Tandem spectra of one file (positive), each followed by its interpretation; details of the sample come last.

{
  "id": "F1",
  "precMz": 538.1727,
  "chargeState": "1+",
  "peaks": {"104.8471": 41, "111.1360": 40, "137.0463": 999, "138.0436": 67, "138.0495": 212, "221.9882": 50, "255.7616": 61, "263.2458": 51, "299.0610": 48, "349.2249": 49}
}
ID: The ion is C20H25N8O10+. What was isolated is the M+1 isotope of that ion. Elutes at 226 s. Energy setting: 35.

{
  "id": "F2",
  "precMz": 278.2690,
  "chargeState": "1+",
  "peaks": {"51.0156": 32, "57.0702": [389, "C4H9+"], "59.0495": [999, "C3H7O+"], "64.9693": 33, "71.0860": [290, "C5H11+"], "85.1016": [283, "C6H13+"], "103.0758": [717, "C5H11O2+"], "110.1006": 33, "121.0862": [136, "C5H13O3+"], "147.8115": 41, "201.0465": 39, "219.0580": 79}
}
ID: [M+NH4]+ of C15H32O3; a weak lead is 1-[2-(2-methoxyethoxy)ethoxy]decane, CCCCCCCCCCOCCOCCOC or something close to it. Elutes at 226 s. Energy setting: 35.
Possible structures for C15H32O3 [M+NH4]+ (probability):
- 1-[2-(2-methoxyethoxy)ethoxy]decane, CCCCCCCCCCOCCOCCOC (52%)
- 2-(1-decoxypropan-2-yloxy)ethanol, CCCCCCCCCCOCC(C)OCCO (4%)
- not listed (44%)

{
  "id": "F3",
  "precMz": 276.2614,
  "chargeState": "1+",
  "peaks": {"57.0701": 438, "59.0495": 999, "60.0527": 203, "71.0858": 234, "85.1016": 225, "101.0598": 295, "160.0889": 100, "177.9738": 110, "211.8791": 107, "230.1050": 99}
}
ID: C16H35O3+; most likely C16H34O3 as [M+H]+. No structure assigned. What was isolated is the M+1 isotope of that ion. Elutes at 226 s. Energy setting: 35.

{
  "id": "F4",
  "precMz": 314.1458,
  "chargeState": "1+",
  "peaks": {"94.1058": 44, "116.0482": 41, "136.0621": [91, "C5H6N5+"], "137.0463": [999, "C5H5N4O+"], "143.0564": [54, "C4H7N4O2+"], "200.7961": 48}
}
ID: Tentative composition C12H20N5O5+. Elutes at 226 s. Energy setting: 35.

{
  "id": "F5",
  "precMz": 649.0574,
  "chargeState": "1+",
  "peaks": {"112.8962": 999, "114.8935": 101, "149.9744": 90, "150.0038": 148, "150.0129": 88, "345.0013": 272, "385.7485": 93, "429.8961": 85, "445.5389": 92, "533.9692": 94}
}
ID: Likely inorganic or metal-containing ion. Elutes at 227 s. Energy setting: 35.

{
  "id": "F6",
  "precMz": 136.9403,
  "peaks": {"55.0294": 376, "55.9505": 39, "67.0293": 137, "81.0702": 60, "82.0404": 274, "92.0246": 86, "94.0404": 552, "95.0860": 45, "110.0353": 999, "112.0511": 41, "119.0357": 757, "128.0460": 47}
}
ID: Not annotated. The spectrum may be mixed. Elutes at 227 s. Energy setting: 35.

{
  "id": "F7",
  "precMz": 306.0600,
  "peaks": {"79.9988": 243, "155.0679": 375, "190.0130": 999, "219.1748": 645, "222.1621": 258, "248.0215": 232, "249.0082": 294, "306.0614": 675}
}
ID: The ion is C10H13KN5O4+. This ion alone may not settle the call. Elutes at 228 s. Energy setting: 35.

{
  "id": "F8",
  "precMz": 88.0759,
  "peaks": {"60.0447": [999, "C2H6NO+ (loss of C2H4)"], "70.0653": [79, "C4H8N+ (loss of H2O)"], "82.9538": 68, "88.0761": [532, "C4H10NO+ (precursor)"]}
}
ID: C4H10NO+; most likely C4H9NO as [M+H]+. No structure assigned. Elutes at 228 s. Energy setting: 35.
Possible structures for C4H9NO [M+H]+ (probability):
- N-ethylacetamide, CCNC(C)=O (30%)
- Butyramide, CCCC(N)=O (19%)
- 3-methylazetidin-2-ol, CC1CNC1O (8%)
- not listed (43%)

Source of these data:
Organism: Vibrio cholerae
Acquired on: Thermo Fusion Orbitrap
Study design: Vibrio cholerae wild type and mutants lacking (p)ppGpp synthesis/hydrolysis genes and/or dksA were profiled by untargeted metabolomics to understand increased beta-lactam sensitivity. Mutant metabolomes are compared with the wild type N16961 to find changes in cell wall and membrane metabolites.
Sample: method: hilic pos; material: bacterial cells; strain: N16961 background
Project: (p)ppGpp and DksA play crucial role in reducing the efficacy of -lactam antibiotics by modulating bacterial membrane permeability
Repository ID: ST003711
